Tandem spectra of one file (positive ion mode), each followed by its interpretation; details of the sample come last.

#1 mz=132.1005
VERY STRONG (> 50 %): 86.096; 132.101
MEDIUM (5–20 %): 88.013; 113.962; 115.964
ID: [M+H]+ of C6H13NO2; a weak lead is Leucine, CC(C)CC(N)C(=O)O or something close to it. Elutes at 4.9 min.
Peaks:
- 86.096 C5H12N+ (CH2O2 lost)
- 132.101 C6H14NO2+ precursor
Chance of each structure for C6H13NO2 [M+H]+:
- Leucine, CC(C)CC(N)C(=O)O (55%)
- Isoleucine, CCC(C)C(N)C(=O)O (6%)
- something else (39%)

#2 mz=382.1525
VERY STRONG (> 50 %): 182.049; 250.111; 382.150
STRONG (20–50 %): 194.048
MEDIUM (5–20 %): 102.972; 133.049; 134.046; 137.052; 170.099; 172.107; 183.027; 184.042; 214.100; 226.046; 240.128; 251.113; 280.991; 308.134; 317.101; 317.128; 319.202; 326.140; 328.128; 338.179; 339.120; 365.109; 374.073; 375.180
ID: [M+H]+ of C16H23N5O4S, probably CSc1nc(NCC=C(C)C)c2ncn(C3OC(CO)C(O)C3O)c2n1. Class: Purine nucleosides. Elutes at 4.6 min.
Peaks:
- 134.046 C5H4N5+
- 170.099 C9H16NS+
- 172.107 C7H14N3O2+
- 184.042 C8H10NO2S+ (C8H14N4O2 lost)
- 214.100 C9H16N3OS+ (C7H8N2O3 lost)
- 226.046 C13H8NO3+ (C3H16N4OS lost)
- 240.128 C10H18N5S+ (C6H6O4 lost)
- 250.111 C11H16N5S+ (piece *n1cnc2c(NCC=C(C)C)nc(SC)nc21)
- 317.101 C15H17N4O2S+ (CH7NO2 lost)
- 328.128 C14H22N3O4S+ (C2H2N2 lost)
- 338.179 C15H24N5O4+ (CS lost)
- 382.150 C16H24N5O4S+ precursor
Chance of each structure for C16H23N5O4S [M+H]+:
- CSc1nc(NCC=C(C)C)c2ncn(C3OC(CO)C(O)C3O)c2n1 (71%)
- something else (29%)

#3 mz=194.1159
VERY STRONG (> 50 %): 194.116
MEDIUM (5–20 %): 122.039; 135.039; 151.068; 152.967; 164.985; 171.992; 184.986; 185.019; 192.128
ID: Tentative composition C11H16NO2+. A better scan would help confirm this. Elutes at 5.0 min.

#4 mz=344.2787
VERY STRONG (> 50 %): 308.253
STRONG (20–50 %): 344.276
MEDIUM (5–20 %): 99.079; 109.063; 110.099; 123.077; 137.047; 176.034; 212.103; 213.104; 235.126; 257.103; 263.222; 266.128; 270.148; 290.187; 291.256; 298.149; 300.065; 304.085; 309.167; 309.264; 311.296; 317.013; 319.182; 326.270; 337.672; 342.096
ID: Tentative composition C19H38NO4+. Elutes at 4.6 min.

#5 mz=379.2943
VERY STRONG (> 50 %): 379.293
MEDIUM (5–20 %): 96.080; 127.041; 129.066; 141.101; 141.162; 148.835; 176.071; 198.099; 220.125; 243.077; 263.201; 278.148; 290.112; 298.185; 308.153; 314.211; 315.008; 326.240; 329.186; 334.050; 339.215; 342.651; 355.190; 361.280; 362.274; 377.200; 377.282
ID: Tentative composition C22H39N2O3+. A better scan would help confirm this. Elutes at 4.9 min.

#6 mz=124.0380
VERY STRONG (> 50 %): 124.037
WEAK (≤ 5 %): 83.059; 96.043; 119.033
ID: Tentative composition C6H6NO2+. Elutes at 4.7 min.

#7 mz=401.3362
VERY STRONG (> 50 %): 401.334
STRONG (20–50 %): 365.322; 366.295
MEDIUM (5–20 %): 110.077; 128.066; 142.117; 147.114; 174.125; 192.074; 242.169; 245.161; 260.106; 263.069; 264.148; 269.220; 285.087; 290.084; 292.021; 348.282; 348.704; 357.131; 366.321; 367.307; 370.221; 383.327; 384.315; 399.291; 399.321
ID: Tentative composition C22H45N2O4+. A better scan would help confirm this. Elutes at 4.6 min.

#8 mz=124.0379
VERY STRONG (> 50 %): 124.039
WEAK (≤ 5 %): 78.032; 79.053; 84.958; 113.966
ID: Tentative composition C6H6NO2+. Elutes at 4.8 min.

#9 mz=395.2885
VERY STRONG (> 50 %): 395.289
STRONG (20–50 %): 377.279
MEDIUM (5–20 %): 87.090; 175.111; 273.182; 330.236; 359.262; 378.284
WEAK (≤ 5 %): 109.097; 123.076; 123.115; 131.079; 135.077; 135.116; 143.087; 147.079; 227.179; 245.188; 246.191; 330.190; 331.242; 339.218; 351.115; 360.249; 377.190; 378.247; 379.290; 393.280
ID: C22H39N2O4+; most likely C22H38N2O4 as [M+H]+. No structure assigned. A better scan would help confirm this. Elutes at 4.9 min.
Peaks:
- 87.090 C4H11N2+
- 123.076 C3H11N2O3+
- 123.115 C9H15+
- 131.079 C5H11N2O2+
- 135.077 C4H11N2O3+
- 135.116 C10H15+
- 147.079 C10H11O+
- 175.111 C12H15O+
- 245.188 C17H25O+ (C5H14N2O3 lost)
- 360.249 C22H34NO3+ (H2O + NH3 lost)
- 377.279 C22H37N2O3+ (H2O lost)
- 395.289 C22H39N2O4+ precursor

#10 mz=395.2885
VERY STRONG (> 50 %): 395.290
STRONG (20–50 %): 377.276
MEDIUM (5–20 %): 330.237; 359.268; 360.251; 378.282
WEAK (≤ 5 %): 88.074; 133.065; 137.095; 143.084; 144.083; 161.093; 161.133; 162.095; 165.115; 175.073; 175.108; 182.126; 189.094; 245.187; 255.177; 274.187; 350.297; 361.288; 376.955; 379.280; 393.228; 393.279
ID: C22H39N2O4+; most likely C22H38N2O4 as [M+H]+. No structure assigned. A better scan would help confirm this. Elutes at 5.0 min.
Peaks:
- 88.074 C4H10NO+
- 133.065 C9H9O+
- 137.095 C9H13O+
- 143.084 C11H11+
- 161.093 C11H13O+
- 161.133 C12H17+
- 175.073 C11H11O2+
- 175.108 C7H15N2O3+
- 245.187 C17H25O+ (C5H14N2O3 lost)
- 330.237 C21H32NO2+ (CH7NO2 lost)
- 359.268 C22H35N2O2+ (2 H2O lost)
- 360.251 C22H34NO3+ (H2O + NH3 lost)
- 377.276 C22H37N2O3+ (H2O lost)
- 395.290 C22H39N2O4+ precursor

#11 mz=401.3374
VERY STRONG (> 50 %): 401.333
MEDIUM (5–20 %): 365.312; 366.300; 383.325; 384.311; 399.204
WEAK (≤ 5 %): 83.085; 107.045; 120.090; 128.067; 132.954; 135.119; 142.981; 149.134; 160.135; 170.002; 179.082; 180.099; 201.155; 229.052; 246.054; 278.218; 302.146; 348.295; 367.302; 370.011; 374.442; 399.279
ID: Tentative composition C22H45N2O4+. A better scan would help confirm this. Elutes at 4.6 min.

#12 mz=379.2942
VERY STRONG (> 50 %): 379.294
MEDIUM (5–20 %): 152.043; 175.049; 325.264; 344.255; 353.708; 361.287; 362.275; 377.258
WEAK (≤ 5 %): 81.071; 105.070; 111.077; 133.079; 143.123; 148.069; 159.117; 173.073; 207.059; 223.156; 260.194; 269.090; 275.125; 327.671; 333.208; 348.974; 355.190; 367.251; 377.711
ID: Tentative composition C22H39N2O3+. A better scan would help confirm this. Elutes at 4.9 min.

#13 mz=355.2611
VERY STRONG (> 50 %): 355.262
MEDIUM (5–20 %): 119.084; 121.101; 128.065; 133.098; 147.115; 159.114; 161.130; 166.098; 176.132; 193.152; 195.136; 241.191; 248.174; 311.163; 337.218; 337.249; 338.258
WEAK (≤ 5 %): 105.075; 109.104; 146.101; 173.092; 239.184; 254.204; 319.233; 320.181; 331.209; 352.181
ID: Tentative composition C24H35O2+. Possibly formed in the source. Elutes at 5.0 min.

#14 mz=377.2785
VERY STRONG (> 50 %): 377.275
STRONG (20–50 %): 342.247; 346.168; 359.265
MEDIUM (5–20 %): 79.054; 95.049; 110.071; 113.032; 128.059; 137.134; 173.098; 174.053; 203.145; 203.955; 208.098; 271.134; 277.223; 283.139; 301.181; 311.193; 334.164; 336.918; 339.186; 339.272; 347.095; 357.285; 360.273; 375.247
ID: The ion is C22H37N2O3+. A better scan would help confirm this. Elutes at 4.7 min.

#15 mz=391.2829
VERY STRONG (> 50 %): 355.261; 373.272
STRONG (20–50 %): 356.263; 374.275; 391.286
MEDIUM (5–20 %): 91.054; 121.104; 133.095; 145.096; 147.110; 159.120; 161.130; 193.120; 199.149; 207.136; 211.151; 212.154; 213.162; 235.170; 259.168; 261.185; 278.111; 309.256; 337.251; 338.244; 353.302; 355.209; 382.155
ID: Likely cholic acid, CC(CCC(=O)O)C1CCC2C3C(O)CC4CC(O)CCC4(C)C3CC(O)C12C or a close isomer (C24H40O5, [M+H-H2O]+). Elutes at 4.9 min.
Peaks:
- 91.054 C7H7+
- 161.130 C12H17+
- 193.120 C12H17O2+ (C12H22O2 lost)
- 207.136 C13H19O2+ (C11H20O2 lost)
- 213.162 C16H21+ (C8H18O4 lost)
- 235.170 C15H23O2+ (C9H16O2 lost)
- 259.168 C17H23O2+ (C7H16O2 lost)
- 261.185 C17H25O2+ (C7H14O2 lost)
- 309.256 C23H33+ (CH6O4 lost)
- 337.251 C24H33O+ (3 H2O lost)
- 355.261 C24H35O2+ (2 H2O lost)
- 373.272 C24H37O3+ (H2O lost)
- 391.286 C24H39O4+ precursor
Chance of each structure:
- cholic acid, CC(CCC(=O)O)C1CCC2C3C(O)CC4CC(O)CCC4(C)C3CC(O)C12C as [M+H-H2O]+ (34%)
- CC(CCC(=O)O)C1CCC2C3CCC4CC(O)CCC4(C)C34OC4CC12C as [M+H]+ (4%)
- 3beta-Hydroxy-11-oxo-5beta-cholan-24-oic Acid, CC(CCC(=O)O)C1CCC2C3CCC4CC(O)CCC4(C)C3C(=O)CC12C as [M+H]+ (4%)
- CC(CCC(=O)O)C1CCC2C3C(O)CC4CC(O)CCC4(C)C3C(O)CC12C as [M+H-H2O]+ (4%)
- 3alpha,12alpha,15alpha-Trihydroxy-5beta-cholan-24-oic Acid, CC(CCC(=O)O)C1CC(O)C2C3CCC4CC(O)CCC4(C)C3CC(O)C12C as [M+H-H2O]+ (4%)
- something else (50%)

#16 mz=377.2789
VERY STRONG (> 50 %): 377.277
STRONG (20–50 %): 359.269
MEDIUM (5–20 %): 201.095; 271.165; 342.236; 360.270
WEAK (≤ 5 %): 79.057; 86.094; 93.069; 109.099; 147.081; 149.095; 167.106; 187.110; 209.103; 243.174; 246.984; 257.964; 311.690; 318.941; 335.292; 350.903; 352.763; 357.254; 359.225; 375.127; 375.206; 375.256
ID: Tentative composition C22H37N2O3+. A better scan would help confirm this. Elutes at 4.7 min.
Peaks:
- 86.094 C5H12N+
- 93.069 C7H9+
- 109.099 C8H13+
- 147.081 C10H11O+
- 149.095 C10H13O+
- 167.106 C10H15O2+
- 187.110 C13H15O+ (C9H22N2O2 lost)
- 243.174 C17H23O+ (C5H14N2O2 lost)
- 342.236 C22H32NO2+ (H2O + NH3 lost)
- 359.269 C22H35N2O2+ (H2O lost)
- 377.277 C22H37N2O3+ precursor

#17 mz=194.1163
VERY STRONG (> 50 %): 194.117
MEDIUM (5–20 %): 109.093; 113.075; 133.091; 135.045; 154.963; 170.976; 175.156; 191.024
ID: Tentative composition C11H16NO2+. A better scan would help confirm this. Elutes at 5.0 min.

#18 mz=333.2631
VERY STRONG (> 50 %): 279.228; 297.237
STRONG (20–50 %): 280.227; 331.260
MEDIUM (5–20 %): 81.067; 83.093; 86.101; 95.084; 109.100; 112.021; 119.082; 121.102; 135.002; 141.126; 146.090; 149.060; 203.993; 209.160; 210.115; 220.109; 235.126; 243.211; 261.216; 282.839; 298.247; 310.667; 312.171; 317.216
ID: The ion is C18H37O5+. A better scan would help confirm this. Some main peaks are unassigned, so the spectrum may be mixed. Elutes at 5.0 min.

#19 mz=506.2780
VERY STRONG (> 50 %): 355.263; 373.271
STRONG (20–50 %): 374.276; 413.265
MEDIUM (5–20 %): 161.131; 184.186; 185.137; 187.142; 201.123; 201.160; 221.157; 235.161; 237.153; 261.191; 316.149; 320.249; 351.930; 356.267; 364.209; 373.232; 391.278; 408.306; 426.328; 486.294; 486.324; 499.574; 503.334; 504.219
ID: Tentative composition C24H44NO8S+. Another ion of the same compound would help confirm this. Elutes at 4.9 min.
Peaks:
- 161.131 C12H17+
- 221.157 C11H25O2S+
- 355.263 C21H39O2S+ (C3H5NO6 lost)
- 364.209 C17H34NO5S+ (C7H10O3 lost)
- 373.232 C23H33O4+ (CH11NO4S lost)
- 373.271 C21H41O3S+ (C3H3NO5 lost)
- 408.306 C24H42NO4+ (H2O4S lost)
- 413.265 C23H41O4S+ (CH3NO4 lost)

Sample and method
Source: Mus musculus
MS platform: maXis
Preparation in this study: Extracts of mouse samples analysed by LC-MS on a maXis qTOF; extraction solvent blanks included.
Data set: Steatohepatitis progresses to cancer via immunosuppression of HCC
